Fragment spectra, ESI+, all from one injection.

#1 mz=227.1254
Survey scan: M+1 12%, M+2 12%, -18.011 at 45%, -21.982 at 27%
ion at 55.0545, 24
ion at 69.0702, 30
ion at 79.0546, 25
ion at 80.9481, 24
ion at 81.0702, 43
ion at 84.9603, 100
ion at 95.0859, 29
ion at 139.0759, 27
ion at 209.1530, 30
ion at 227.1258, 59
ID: Best ion formula, uncertain: C10H20NaO4+. The call may need more than this one scan. (p = 0.68). tR 9.2 min. CE 35.
Peaks:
- 227.1258 C10H20NaO4+ precursor
- 139.0759 C8H11O2+
- 95.0859 C7H11+
- 81.0702 C6H9+
- 79.0546 C6H7+
- 69.0702 C5H9+
- 55.0545 C4H7+

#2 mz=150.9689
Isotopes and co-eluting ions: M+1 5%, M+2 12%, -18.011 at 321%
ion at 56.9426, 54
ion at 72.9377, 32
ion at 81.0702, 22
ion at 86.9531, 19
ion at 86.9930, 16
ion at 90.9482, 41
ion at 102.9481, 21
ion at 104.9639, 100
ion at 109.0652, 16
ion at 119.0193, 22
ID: Reads as inorganic or metal-containing ion. (p = 0.80). tR 9.3 min. CE 35.

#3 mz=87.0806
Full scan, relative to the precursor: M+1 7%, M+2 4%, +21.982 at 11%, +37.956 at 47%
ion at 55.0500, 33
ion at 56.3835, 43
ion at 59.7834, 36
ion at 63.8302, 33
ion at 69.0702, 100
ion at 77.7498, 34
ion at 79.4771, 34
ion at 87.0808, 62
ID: Composition C5H11O+; not identified further. This scan alone may not settle the call. Much of the strong signal is not assigned to this ion. tR 9.2 min. CE 35.

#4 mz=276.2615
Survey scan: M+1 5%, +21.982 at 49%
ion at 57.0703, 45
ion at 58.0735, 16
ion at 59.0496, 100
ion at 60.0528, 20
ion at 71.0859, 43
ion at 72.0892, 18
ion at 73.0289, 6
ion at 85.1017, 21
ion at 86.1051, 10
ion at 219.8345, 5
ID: Ion C16H35O3+, likely [M+H]+ of C16H34O3; structure open. The selected precursor is its M+1 isotope peak. (p = 0.92). tR 9.3 min. CE 35.

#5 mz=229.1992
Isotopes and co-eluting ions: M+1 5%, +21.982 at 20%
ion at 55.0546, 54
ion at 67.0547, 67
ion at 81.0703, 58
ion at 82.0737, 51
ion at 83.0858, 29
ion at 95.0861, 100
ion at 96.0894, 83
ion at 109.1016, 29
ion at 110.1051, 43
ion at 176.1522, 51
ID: Composition C13H26NO2+; not identified further. The selected precursor is its M+1 isotope peak. (p = 0.98). tR 9.3 min. CE 35.

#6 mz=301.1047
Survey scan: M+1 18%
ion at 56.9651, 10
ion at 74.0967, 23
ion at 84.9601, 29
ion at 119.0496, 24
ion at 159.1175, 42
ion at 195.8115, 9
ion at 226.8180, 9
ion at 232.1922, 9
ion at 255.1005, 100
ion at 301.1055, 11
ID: Neutral losses: CH2O2 to 255.1005. By mass alone: 159.1175 C12H15+, 74.0967 C4H12N+. tR 9.2 min. CE 35.

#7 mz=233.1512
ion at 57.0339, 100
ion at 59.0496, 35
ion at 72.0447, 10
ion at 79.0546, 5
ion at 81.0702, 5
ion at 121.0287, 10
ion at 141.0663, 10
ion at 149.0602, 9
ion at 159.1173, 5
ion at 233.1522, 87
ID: Best ion formula, uncertain: C13H22NaO2+. This ion alone may not settle the call. (p = 0.90) The spectrum may be mixed. tR 9.2 min. CE 35.
Peaks:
- 233.1522 C13H22NaO2+ precursor
- 159.1173 C12H15+
- 81.0702 C6H9+
- 79.0546 C6H7+
- 59.0496 C3H7O+
- 57.0339 C3H5O+

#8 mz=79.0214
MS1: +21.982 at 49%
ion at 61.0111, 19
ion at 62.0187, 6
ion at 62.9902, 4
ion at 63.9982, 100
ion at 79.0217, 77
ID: Best structure, with high confidence: Dimethyl sulfoxide, C[S+](C)[O-] (C2H6OS, [M+H]+). (p = 0.90). tR 9.3 min. CE 35.
Structure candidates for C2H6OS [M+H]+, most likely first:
- Dimethyl sulfoxide, C[S+](C)[O-] 90%
- other 10%
Peaks:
- 79.0217 C2H7OS+ precursor
- 62.9902 CH3OS+
- 61.0111 C2H5S+

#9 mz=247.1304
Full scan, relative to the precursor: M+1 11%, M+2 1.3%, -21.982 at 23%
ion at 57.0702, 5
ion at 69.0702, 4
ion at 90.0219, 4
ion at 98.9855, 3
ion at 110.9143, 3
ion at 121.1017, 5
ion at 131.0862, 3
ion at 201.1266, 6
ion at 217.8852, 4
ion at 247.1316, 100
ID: Best ion formula, uncertain: C13H20NaO3+. (p = 0.71). tR 9.3 min. CE 35.
Peaks:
- 247.1316 C13H20NaO3+ precursor
- 201.1266 C12H18NaO+
- 131.0862 C10H11+
- 121.1017 C9H13+
- 69.0702 C5H9+
- 57.0702 C4H9+

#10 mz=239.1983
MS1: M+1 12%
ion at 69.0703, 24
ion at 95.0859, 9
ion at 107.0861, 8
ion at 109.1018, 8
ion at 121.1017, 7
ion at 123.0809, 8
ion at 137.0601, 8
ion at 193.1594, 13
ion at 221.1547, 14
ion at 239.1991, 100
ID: Unknown. tR 9.3 min. CE 35.

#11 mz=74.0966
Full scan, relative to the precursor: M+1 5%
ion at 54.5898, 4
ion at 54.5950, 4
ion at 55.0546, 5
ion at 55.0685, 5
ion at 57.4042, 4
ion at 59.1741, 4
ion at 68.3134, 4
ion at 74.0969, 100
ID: Best ion formula, uncertain: C4H12N+. This scan alone may not settle the call. tR 9.3 min. CE 35.

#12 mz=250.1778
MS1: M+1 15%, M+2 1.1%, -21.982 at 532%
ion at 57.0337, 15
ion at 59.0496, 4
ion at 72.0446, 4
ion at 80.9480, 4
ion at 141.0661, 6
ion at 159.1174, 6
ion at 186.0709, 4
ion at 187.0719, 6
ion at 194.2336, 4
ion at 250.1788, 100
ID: Ion C13H25NNaO2+, likely [M+Na]+ of C13H25NO2; structure open. This ion alone may not settle the call. (p = 0.80). tR 9.3 min. CE 35.
Peaks:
- 250.1788 C13H25NNaO2+ precursor
- 159.1174 C12H15+
- 72.0446 C3H6NO+
- 59.0496 C3H7O+
- 57.0337 C3H5O+

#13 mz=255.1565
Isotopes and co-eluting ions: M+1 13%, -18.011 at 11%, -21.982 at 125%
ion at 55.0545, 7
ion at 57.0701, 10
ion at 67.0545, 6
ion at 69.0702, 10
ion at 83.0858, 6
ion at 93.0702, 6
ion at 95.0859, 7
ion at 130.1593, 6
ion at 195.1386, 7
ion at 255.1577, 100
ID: Ion C12H24NaO4+, likely [M+Na]+ of C12H24O4; structure open. This scan alone may not settle the call. (p = 0.70). tR 9.2 min. CE 35.
Peaks:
- 255.1577 C12H24NaO4+ precursor
- 195.1386 C12H19O2+
- 95.0859 C7H11+
- 93.0702 C7H9+
- 83.0858 C6H11+
- 69.0702 C5H9+
- 67.0545 C5H7+
- 57.0701 C4H9+
- 55.0545 C4H7+

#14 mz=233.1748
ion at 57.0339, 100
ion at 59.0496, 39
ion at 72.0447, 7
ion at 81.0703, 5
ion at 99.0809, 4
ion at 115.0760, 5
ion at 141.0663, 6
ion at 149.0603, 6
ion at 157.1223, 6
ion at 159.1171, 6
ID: Ion C12H25O4+, likely [M+H]+ of C12H24O4; structure open. (p = 0.71) The spectrum may be mixed. tR 9.1 min. CE 35.
Peaks:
- 157.1223 C9H17O2+
- 115.0760 C6H11O2+
- 99.0809 C6H11O+
- 81.0703 C6H9+
- 59.0496 C3H7O+
- 57.0339 C3H5O+

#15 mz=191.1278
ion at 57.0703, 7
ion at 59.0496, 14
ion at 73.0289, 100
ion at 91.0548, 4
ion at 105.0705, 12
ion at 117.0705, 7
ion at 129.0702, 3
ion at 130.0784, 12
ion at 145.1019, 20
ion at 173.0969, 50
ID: Best ion formula, uncertain: C9H19O4+. The call may need more than this one scan. (p = 0.84) The spectrum may be mixed. tR 9.2 min. CE 35.
Structure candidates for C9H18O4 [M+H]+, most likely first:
- 2-(2-butoxyethoxy)ethyl formate, CCCCOCCOCCOC=O 19%
- other 81%
Peaks:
- 105.0705 C8H9+
- 91.0548 C7H7+
- 73.0289 C3H5O2+
- 59.0496 C3H7O+
- 57.0703 C4H9+

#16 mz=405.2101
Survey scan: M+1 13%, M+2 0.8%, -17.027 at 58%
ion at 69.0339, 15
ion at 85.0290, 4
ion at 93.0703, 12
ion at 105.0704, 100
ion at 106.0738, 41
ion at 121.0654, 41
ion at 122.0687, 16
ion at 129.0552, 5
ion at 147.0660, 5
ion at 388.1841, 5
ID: Ion C22H30NO6+, likely [M+NH4]+ of C22H26O6; structure open. The selected precursor is its M+1 isotope peak. (p = 0.91). tR 9.3 min. CE 35.

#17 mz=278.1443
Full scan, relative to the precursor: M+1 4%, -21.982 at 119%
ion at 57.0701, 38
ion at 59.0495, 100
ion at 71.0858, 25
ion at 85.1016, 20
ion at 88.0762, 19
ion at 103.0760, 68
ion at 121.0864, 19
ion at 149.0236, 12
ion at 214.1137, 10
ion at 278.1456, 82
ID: By mass alone: 121.0864 C5H13O3+, 103.0760 C5H11O2+, 88.0762 C4H10NO+, 85.1016 C6H13+, 71.0858 C5H11+, 59.0495 C3H7O+, 57.0701 C4H9+. tR 9.3 min. CE 35.

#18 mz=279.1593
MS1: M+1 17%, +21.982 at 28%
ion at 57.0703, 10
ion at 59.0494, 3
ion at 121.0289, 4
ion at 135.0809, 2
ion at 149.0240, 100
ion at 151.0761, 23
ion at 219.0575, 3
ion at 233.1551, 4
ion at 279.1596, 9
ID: [M+H]+ of C16H22O4; probably Dibutyl phthalate, CCCCOC(=O)c1ccccc1C(=O)OCCCC or a near isomer. Likely class: Benzene and substituted derivatives. (p = 0.80). tR 9.1 min. CE 35.
Structure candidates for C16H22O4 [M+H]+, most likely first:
- Dibutyl phthalate, CCCCOC(=O)c1ccccc1C(=O)OCCCC 80%
- Diisobutyl phthalate, CC(C)COC(=O)c1ccccc1C(=O)OCC(C)C 6%
- other 14%
Peaks:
- 279.1596 C16H23O4+ precursor
- 233.1551 C15H21O2+
- 151.0761 C9H11O2+
- 149.0240 C8H5O3+
- 57.0703 C4H9+

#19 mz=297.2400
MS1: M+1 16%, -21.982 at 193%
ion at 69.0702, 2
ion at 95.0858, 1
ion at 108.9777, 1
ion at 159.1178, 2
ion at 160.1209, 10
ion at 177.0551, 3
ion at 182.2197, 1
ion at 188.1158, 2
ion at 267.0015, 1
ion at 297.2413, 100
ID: Composition C16H34NaO3+; not identified further. This ion alone may not settle the call. tR 9.2 min. CE 35.

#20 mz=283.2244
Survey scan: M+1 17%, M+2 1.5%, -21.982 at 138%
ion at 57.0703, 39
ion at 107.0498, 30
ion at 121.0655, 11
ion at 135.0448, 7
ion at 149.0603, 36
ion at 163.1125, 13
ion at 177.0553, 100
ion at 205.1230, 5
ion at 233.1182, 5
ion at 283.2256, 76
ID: Composition C15H32NaO3+; not identified further. This ion alone may not settle the call. tR 9.2 min. CE 35.

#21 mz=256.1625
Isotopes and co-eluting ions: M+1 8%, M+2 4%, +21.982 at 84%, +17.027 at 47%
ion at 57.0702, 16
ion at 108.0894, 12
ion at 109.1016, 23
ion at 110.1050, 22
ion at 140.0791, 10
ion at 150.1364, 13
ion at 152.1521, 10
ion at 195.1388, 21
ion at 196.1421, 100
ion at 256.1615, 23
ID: Composition C14H23O4+; not identified further. The selected precursor is its M+1 isotope peak. tR 9.3 min. CE 35.

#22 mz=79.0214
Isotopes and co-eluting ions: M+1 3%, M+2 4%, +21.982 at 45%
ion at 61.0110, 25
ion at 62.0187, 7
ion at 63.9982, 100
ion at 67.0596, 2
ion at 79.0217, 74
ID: Best structure, with high confidence: Dimethyl sulfoxide, C[S+](C)[O-] (C2H6OS, [M+H]+). (p = 0.90). tR 9.2 min. CE 35.
Structure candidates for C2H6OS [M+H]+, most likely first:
- Dimethyl sulfoxide, C[S+](C)[O-] 90%
- other 10%
Peaks:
- 79.0217 C2H7OS+ precursor
- 61.0110 C2H5S+

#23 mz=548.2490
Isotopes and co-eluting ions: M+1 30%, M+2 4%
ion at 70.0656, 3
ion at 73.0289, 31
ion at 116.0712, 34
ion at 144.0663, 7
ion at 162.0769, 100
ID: Formula candidates: C28H38NO10+, score 0.88. If C28H38NO10+: fragment formulas: 162.0769 C6H12NO4+, 73.0289 C3H5O2+. tR 9.3 min. CE 35.

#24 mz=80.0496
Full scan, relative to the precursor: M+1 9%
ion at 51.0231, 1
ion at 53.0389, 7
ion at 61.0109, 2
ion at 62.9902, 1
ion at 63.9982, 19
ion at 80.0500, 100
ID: Best ion formula, uncertain: C5H6N+. tR 9.2 min. CE 35.

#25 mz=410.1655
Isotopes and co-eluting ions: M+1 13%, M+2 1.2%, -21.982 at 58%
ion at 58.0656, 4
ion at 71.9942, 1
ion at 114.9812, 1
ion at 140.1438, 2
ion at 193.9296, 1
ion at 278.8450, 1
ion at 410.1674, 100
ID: By mass alone: 140.1438 C9H18N+, 58.0656 C3H8N+. tR 9.3 min. CE 35.

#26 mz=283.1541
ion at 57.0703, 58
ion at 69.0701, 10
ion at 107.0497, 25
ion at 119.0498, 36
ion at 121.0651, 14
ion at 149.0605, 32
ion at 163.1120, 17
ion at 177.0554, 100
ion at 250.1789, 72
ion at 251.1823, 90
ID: Best ion formula, uncertain: C15H23O5+. The spectrum may be mixed. tR 9.3 min. CE 35.

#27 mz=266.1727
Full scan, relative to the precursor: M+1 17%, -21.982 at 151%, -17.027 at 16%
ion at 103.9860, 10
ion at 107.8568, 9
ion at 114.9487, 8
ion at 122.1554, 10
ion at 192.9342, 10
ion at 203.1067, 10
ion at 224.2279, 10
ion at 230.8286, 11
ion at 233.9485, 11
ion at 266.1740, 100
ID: Composition C13H25NNaO3+; not identified further. This ion alone may not settle the call. tR 9.2 min. CE 35.

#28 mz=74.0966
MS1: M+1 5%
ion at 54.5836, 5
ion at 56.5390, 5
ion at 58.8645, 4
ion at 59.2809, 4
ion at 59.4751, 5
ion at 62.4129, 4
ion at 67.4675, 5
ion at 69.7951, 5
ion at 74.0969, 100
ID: Best ion formula, uncertain: C4H12N+. This scan alone may not settle the call. tR 9.1 min. CE 35.

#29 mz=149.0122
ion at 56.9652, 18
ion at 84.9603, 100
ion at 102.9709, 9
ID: Likely calcium adduct ion: CaC3H9O4+. (p = 0.96) The spectrum may be mixed. tR 9.2 min. CE 35.

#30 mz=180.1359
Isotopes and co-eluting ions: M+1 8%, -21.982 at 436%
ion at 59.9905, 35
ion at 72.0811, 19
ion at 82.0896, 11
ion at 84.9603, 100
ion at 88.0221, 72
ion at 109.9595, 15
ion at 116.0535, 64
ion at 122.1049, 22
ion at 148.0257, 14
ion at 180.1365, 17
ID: Composition C9H19NNaO+; not identified further. This ion alone may not settle the call. Much of the strong signal is not assigned to this ion. tR 9.3 min. CE 35.

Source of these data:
Organism or sample type: Vibrio cholerae
Mass spectrometer: Thermo Fusion Orbitrap
Material: bacterial cells
Genotype: wild type
Method: rp pos
Strain: N16961 background
Sample: sample source: Bacterial origin
Dataset: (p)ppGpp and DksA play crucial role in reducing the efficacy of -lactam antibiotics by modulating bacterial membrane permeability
